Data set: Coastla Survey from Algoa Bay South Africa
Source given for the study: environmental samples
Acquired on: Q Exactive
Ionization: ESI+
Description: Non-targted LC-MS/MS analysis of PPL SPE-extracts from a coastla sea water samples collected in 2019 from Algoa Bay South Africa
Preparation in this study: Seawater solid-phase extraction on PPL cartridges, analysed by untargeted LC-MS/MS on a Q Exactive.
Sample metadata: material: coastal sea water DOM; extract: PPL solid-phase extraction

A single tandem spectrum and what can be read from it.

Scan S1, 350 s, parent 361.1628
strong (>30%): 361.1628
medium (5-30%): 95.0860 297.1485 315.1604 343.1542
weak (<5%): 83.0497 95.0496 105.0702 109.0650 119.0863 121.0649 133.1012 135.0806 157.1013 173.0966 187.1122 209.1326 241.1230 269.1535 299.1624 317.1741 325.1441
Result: Tentative composition C18H26NaO6+. Estimated probability 0.61.
Annotated peaks: 83.0497: C5H7O+ | 95.0496: C6H7O+ | 95.0860: C7H11+ | 105.0702: C8H9+ | 109.0650: C7H9O+ | 119.0863: C9H11+ | 121.0649: C8H9O+ | 135.0806: C9H11O+ | 157.1013: C12H13+ | 173.0966: C12H13O+ | 187.1122: C13H15O+ | 209.1326: C16H17+ | 241.1230: C16H17O2+ | 269.1535: C18H21O2+ | 299.1624: C17H24NaO3+ | 317.1741: C17H26NaO4+ | 361.1628: precursor
